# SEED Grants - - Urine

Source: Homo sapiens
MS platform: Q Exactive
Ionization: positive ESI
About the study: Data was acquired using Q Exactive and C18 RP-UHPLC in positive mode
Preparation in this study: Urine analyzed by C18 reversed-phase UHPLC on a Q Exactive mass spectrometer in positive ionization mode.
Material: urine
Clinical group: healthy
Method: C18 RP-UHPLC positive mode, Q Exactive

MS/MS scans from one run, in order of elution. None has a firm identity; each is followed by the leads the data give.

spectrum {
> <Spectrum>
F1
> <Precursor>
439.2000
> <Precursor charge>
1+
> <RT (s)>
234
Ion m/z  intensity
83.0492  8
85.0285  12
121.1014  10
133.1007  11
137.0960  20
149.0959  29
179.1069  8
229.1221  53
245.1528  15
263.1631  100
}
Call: Formula candidates: C20H31N4O5S+ (100% of fragment height). Fragments with one fitting formula: 149.0959 C10H13O+, 137.0960 C9H13O+, 133.1007 C10H13+, 121.1014 C9H13+, 85.0285 C4H5O2+, 83.0492 C5H7O+.

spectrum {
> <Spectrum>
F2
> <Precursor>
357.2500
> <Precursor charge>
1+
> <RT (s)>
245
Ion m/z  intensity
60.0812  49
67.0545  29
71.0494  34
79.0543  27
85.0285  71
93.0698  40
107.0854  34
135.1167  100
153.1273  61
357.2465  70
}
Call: Formula candidates: C17H33N4O4+ (93% of fragment height). Fragments with one fitting formula: 153.1273 C10H17O+, 135.1167 C10H15+, 107.0854 C8H11+, 93.0698 C7H9+, 85.0285 C4H5O2+, 79.0543 C6H7+, 71.0494 C4H7O+, 67.0545 C5H7+, 60.0812 C3H10N+. Possible markers: 85.0285 (the acylcarnitine marker).

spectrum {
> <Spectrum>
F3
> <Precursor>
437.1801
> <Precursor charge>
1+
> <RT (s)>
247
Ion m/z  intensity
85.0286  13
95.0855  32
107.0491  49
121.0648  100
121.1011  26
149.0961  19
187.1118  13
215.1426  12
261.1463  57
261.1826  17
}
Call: Likely formula C22H28O9 ([M+H]+, ion C22H29O9+). Confidence 0.88.
Assigned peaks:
85.0286 C4H5O2+
95.0855 C7H11+
107.0491 C7H7O+
121.0648 C8H9O+
121.1011 C9H13+
149.0961 C10H13O+
187.1118 C13H15O+
215.1426 C15H19O+

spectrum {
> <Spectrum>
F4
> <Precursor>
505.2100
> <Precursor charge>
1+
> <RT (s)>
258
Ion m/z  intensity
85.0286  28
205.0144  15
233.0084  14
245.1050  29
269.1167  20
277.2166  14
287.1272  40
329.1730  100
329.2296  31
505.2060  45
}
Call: Fragments with one fitting formula: 85.0286 C4H5O2+.

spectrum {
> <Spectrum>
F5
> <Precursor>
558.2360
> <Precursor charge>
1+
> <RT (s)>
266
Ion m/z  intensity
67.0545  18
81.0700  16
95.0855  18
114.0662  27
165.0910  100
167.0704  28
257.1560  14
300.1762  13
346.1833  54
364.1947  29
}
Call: Fragments with one fitting formula: 167.0704 C9H11O3+, 114.0662 C4H8N3O+, 95.0855 C7H11+, 81.0700 C6H9+, 67.0545 C5H7+.

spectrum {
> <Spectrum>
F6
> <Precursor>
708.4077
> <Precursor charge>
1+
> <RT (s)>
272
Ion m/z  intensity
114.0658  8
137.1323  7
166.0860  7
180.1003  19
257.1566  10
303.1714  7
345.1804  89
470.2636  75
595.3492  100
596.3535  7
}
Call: Fragments with one fitting formula: 137.1323 C10H17+, 114.0658 C4H8N3O+.

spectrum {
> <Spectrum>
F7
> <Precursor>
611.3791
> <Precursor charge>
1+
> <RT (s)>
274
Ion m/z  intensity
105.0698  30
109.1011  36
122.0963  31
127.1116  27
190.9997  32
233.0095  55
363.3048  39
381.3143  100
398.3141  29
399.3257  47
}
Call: Ion formula probably C33H55O10+. Confidence 0.76.
Assigned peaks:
105.0698 C8H9+
109.1011 C8H13+
127.1116 C8H15O+
381.3143 C27H41O+
399.3257 C27H43O2+

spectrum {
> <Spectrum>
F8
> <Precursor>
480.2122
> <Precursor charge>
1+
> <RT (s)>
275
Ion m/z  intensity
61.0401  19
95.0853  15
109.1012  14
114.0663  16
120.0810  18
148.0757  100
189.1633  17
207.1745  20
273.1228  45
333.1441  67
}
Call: Ion formula probably C26H30N3O6+. Confidence 0.76.
Assigned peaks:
95.0853 C7H11+
109.1012 C8H13+
114.0663 C4H8N3O+
120.0810 C8H10N+
148.0757 C9H10NO+
189.1633 C14H21+
207.1745 C14H23O+
273.1228 C15H17N2O3+
333.1441 C17H21N2O5+

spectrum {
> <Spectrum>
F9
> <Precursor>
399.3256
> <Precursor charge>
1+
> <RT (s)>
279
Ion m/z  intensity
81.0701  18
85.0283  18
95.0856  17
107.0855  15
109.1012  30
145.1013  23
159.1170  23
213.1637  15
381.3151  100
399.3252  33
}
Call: Mass differences fit H2O to 381.3151. Fragments with one fitting formula: 159.1170 C12H15+, 145.1013 C11H13+, 109.1012 C8H13+, 107.0855 C8H11+, 95.0856 C7H11+, 85.0283 C4H5O2+, 81.0701 C6H9+.

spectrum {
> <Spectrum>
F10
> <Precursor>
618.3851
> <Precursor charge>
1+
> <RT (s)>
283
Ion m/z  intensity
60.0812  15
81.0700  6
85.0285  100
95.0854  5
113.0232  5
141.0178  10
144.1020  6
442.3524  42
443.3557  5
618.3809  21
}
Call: Likely formula C31H55NO11 ([M+H]+, ion C31H56NO11+). Confidence 0.85.
Assigned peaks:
60.0812 C3H10N+
81.0700 C6H9+
85.0285 C4H5O2+
95.0854 C7H11+
113.0232 C5H5O3+
141.0178 C6H5O4+
144.1020 C7H14NO2+
442.3524 C25H48NO5+
618.3809 C31H56NO11+ (precursor)

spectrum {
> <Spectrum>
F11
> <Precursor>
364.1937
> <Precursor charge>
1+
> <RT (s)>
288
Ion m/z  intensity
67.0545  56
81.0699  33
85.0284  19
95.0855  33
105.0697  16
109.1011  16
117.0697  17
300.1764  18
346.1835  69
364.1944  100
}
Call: Ion formula probably C20H30NO3S+. Confidence 0.87.
Assigned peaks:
67.0545 C5H7+
81.0699 C6H9+
85.0284 C4H5O2+
95.0855 C7H11+
105.0697 C8H9+
109.1011 C8H13+
117.0697 C9H9+
346.1835 C20H28NO2S+ loss of H2O
364.1944 C20H30NO3S+ (precursor)

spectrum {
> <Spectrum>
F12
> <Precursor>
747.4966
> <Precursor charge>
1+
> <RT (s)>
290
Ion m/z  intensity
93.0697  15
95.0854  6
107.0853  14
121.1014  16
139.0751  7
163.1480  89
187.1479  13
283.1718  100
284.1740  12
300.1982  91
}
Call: Fragments with one fitting formula: 163.1480 C12H19+, 121.1014 C9H13+, 107.0853 C8H11+, 95.0854 C7H11+, 93.0697 C7H9+.

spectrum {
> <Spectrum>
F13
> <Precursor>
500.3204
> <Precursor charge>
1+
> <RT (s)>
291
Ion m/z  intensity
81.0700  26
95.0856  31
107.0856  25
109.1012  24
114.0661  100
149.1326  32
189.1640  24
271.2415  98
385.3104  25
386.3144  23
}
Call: Likely formula C26H42O8 ([M+NH4]+, ion C26H46NO8+). Confidence 0.77.
Assigned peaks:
81.0700 C6H9+
95.0856 C7H11+
107.0856 C8H11+
109.1012 C8H13+
149.1326 C11H17+
189.1640 C14H21+
271.2415 C20H31+

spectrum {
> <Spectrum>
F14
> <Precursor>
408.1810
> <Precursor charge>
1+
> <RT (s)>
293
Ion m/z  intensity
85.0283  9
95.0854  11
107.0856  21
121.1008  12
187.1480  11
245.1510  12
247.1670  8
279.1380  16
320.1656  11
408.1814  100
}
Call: Ion formula probably C19H31NNaO5S+. Another ion of the same compound would help confirm this. Confidence 0.74.
Assigned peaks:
85.0283 C4H5O2+
95.0854 C7H11+
107.0856 C8H11+
121.1008 C9H13+
187.1480 C14H19+
245.1510 C14H22NaO2+
247.1670 C14H24NaO2+
279.1380 C14H24NaO2S+
320.1656 C16H27NNaO2S+ loss of C3H4O3
408.1814 C19H31NNaO5S+ (precursor)

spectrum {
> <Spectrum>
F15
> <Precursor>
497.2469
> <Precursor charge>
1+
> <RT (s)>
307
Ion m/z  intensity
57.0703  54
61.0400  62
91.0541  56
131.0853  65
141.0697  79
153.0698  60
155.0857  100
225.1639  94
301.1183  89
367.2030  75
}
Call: Formula candidates: C28H37N2O4S+ (89% of fragment height). Fragments with one fitting formula: 155.0857 C12H11+, 141.0697 C11H9+, 131.0853 C10H11+, 91.0541 C7H7+, 57.0703 C4H9+. Possible markers: 91.0541 (benzyl or tropylium).

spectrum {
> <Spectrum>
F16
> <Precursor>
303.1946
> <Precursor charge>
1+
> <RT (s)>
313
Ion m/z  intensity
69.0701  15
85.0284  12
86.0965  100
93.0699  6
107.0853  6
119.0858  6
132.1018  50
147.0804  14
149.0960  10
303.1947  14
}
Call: Fragments with one fitting formula: 149.0960 C10H13O+, 119.0858 C9H11+, 107.0853 C8H11+, 93.0699 C7H9+, 86.0965 C5H12N+, 85.0284 C4H5O2+, 69.0701 C5H9+. Possible markers: 86.0965 (leucine or isoleucine immonium).

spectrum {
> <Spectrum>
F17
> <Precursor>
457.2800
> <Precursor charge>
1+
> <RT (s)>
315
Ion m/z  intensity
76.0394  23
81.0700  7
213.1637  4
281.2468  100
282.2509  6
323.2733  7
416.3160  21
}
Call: Ion formula probably C24H41O8+. Confidence 0.58.
Assigned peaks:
81.0700 C6H9+
213.1637 C16H21+
281.2468 C18H33O2+

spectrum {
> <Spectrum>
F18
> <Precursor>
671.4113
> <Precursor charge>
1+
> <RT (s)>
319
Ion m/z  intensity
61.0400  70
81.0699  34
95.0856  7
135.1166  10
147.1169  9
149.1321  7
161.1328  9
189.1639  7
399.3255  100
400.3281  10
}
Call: Formula candidates: C34H59N2O11+ (90% of fragment height). Fragments with one fitting formula: 161.1328 C12H17+, 149.1321 C11H17+, 147.1169 C11H15+, 135.1166 C10H15+, 95.0856 C7H11+, 81.0699 C6H9+.

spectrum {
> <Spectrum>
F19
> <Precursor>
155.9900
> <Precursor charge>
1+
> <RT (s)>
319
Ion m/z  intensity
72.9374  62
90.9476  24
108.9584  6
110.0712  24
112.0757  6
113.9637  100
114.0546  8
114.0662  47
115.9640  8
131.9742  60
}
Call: Reads as inorganic or metal-containing ion. Confidence 0.80.

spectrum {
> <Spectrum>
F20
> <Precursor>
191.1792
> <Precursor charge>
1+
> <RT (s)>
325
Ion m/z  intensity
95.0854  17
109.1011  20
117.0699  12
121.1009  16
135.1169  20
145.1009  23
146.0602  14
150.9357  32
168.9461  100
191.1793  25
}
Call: Ion formula probably C14H23+. Much of the strong signal is not assigned to this ion.

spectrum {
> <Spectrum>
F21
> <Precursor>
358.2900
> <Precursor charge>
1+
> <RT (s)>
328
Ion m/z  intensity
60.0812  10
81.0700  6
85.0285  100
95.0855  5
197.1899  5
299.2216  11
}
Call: Fragments with one fitting formula: 85.0285 C4H5O2+, 81.0700 C6H9+, 60.0812 C3H10N+. Possible markers: 85.0285 (the acylcarnitine marker).

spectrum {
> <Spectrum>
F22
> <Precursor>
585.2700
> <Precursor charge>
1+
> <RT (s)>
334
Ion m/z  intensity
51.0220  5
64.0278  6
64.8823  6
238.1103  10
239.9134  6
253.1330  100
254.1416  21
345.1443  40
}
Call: Likely formula C33H36N4O6 ([M+H]+, ion C33H37N4O6+). Confidence 0.91.
Structure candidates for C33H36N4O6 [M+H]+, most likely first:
C=CC1=C(C)C(=Cc2[nH]c(Cc3[nH]c(C=C4NC(=O)C(C)=C4CCC(=O)O)c(CCC(=O)O)c3C)c(C)c2C=C)NC1=O (14%)
C=CC1=C(C)C(=O)NC1=Cc1[nH]c(Cc2[nH]c(C=C3NC(=O)C(C)=C3CCC(=O)O)c(CCC(=O)O)c2C)c(C=C)c1C (7%)
C=C=c1c(C)c(O)[nH]c1=Cc1[nH]c(Cc2[nH]c(C=c3[nH]c(O)c(C)c3=CCC(=O)O)c(CCC(=O)O)c2C)c(C)c1C=C (4%)
other (75%)
Assigned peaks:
51.0220 C4H3+
253.1330 C16H17N2O+
254.1416 C16H18N2O+•
345.1443 C18H21N2O5+

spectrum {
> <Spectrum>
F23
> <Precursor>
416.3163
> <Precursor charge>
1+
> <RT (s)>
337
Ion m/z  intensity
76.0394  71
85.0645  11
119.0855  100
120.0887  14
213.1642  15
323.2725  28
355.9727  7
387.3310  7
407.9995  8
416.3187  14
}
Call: [M+H-H2O]+ of C26H43NO4, probably Glycolithocholic acid, CC(CCC(=O)NCC(=O)O)C1CCC2C3CCC4CC(O)CCC4(C)C3CCC12C. Confidence 0.82.
Structure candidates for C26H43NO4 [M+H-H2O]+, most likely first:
Glycolithocholic acid, CC(CCC(=O)NCC(=O)O)C1CCC2C3CCC4CC(O)CCC4(C)C3CCC12C (82%)
other (18%)
Assigned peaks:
76.0394 C2H6NO2+
85.0645 C5H9O+
119.0855 C9H11+
213.1642 C16H21+
323.2725 C24H35+ loss of C2H7NO3
416.3187 C26H42NO3+ (precursor)

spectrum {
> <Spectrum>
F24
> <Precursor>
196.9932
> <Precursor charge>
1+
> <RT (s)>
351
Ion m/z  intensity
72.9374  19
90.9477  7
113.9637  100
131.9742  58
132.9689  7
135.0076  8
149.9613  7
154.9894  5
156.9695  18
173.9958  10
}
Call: Reads as inorganic or metal-containing ion. Confidence 0.80.

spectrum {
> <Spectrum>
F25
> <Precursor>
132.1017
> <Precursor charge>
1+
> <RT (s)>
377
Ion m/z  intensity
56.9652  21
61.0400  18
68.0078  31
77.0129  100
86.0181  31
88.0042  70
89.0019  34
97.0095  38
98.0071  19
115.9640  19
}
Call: Likely formula C6H13NO2 ([M+H]+, ion C6H14NO2+). Much of the strong signal is not assigned to this ion.

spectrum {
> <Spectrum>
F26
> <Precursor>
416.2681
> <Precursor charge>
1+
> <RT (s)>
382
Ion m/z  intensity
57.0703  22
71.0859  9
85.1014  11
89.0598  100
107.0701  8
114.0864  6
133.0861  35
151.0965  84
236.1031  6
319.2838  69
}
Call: [M+NH4]+ of C18H38O7S; a weak lead is 2-[2-(2-dodecoxyethoxy)ethoxy]ethyl hydrogen sulfate, CCCCCCCCCCCCOCCOCCOCCOS(=O)(=O)O or something close to it. Confidence 0.68.
Structure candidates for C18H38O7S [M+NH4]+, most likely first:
2-[2-(2-dodecoxyethoxy)ethoxy]ethyl hydrogen sulfate, CCCCCCCCCCCCOCCOCCOCCOS(=O)(=O)O (68%)
other (32%)
Assigned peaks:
57.0703 C4H9+
71.0859 C5H11+
85.1014 C6H13+
89.0598 C4H9O2+
107.0701 C4H11O3+
133.0861 C6H13O3+
151.0965 C6H15O4+
319.2838 C18H39O4+ loss of H3NO3S

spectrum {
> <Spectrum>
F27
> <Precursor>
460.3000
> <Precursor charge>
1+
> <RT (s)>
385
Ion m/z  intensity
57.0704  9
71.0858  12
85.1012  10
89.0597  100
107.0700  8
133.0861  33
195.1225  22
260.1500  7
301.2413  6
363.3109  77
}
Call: Fragments with one fitting formula: 133.0861 C6H13O3+, 107.0700 C4H11O3+, 89.0597 C4H9O2+, 85.1012 C6H13+, 71.0858 C5H11+, 57.0704 C4H9+. Possible markers: 133.0861 (polyethylene glycol unit), 89.0597 (polyethylene glycol unit).

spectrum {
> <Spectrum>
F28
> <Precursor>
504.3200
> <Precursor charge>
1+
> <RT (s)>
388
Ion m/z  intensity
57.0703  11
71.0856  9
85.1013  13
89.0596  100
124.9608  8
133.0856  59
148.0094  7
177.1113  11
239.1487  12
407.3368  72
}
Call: [M+NH4]+ of C22H46O9S; probably C12-alkyl-5-ethoxy-sulfate, CCCCCCCCCCCCOCCOCCOCCOCCOCCOS(=O)(=O)O or a near isomer. Likely class: Organic sulfuric acids and derivatives. Confidence 0.72.
Structure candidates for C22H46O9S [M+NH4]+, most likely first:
C12-alkyl-5-ethoxy-sulfate, CCCCCCCCCCCCOCCOCCOCCOCCOCCOS(=O)(=O)O (72%)
other (28%)
Assigned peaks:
57.0703 C4H9+
71.0856 C5H11+
85.1013 C6H13+
89.0596 C4H9O2+
133.0856 C6H13O3+
177.1113 C8H17O4+
239.1487 C10H23O6+
407.3368 C22H47O6+ loss of H3NO3S

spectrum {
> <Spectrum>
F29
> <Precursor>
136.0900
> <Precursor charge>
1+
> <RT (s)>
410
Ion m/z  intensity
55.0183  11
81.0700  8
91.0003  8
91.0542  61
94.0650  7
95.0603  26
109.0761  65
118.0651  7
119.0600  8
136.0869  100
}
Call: Fragments with one fitting formula: 91.0542 C7H7+, 81.0700 C6H9+. Possible markers: 91.0542 (benzyl or tropylium).

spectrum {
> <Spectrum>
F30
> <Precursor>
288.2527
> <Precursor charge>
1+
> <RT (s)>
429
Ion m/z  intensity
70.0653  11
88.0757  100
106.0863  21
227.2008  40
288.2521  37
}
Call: [M+H]+ of C16H33NO3; a weak lead is Lauryl diethanolamide, CCCCCCCCCCCC(=O)N(CCO)CCO or something close to it. Likely class: Fatty Acyls. Confidence 0.61.
Structure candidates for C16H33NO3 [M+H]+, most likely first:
Lauryl diethanolamide, CCCCCCCCCCCC(=O)N(CCO)CCO (61%)
2-(2-hydroxyethylamino)ethyl dodecanoate, CCCCCCCCCCCC(=O)OCCNCCO (6%)
other (33%)
Assigned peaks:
70.0653 C4H8N+
88.0757 C4H10NO+
106.0863 C4H12NO2+
227.2008 C14H27O2+ loss of C2H7NO
288.2521 C16H34NO3+ (precursor)

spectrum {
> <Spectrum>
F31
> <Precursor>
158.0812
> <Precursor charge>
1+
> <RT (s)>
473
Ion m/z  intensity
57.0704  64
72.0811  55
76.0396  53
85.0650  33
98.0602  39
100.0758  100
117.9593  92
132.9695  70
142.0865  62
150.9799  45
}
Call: Likely formula C7H11NO3 ([M+H]+, ion C7H12NO3+).

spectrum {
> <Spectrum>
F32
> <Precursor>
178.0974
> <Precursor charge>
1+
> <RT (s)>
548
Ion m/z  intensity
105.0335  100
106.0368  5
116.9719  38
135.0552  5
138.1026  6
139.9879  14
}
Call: Ion formula probably C9H12N3O+. Confidence 0.51.
Assigned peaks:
105.0335 C7H5O+ loss of C2H7N3
135.0552 C7H7N2O+ loss of C2H5N

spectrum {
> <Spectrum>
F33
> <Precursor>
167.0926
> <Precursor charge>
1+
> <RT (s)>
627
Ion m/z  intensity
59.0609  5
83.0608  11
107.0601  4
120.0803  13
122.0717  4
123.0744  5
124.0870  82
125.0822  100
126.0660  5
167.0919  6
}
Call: Likely formula C7H10N4O ([M+H]+, ion C7H11N4O+). Confidence 0.89.
Structure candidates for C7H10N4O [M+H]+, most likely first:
N-(2-amino-6-methylpyrimidin-4-yl)acetamide, CC(=O)Nc1cc(C)nc(N)n1 (29%)
CC(=O)Nc1nc(C)nc(C)n1 (in silico) (5%)
other (66%)
Assigned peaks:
59.0609 C2H7N2+
83.0608 C4H7N2+ loss of C3H4N2O
107.0601 C6H7N2+ loss of CH4N2O
122.0717 C6H8N3+ loss of CH3NO
124.0870 C6H10N3+ loss of HNCO
125.0822 C5H9N4+ loss of C2H2O
126.0660 C5H8N3O+ loss of C2H3N
167.0919 C7H11N4O+ (precursor)

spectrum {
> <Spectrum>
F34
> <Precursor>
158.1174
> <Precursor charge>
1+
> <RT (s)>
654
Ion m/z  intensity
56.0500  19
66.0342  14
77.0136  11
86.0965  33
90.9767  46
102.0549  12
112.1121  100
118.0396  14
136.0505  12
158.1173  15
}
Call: Likely formula C8H15NO2 ([M+H]+, ion C8H16NO2+). Confidence 0.85.
Structure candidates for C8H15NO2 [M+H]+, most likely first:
2-(ethenylamino)-4-methylpentanoic acid, C=CNC(CC(C)C)C(=O)O (13%)
2-methyl-4-(2-methylpropyl)-1,3-oxazolidin-5-one, CC(C)CC1NC(C)OC1=O (12%)
other (75%)
Assigned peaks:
56.0500 C3H6N+
66.0342 C4H4N+ loss of C4H12O2
86.0965 C5H12N+ loss of C3H4O2
102.0549 C4H8NO2+ loss of C4H8
112.1121 C7H14N+ loss of CH2O2
158.1173 C8H16NO2+ (precursor)
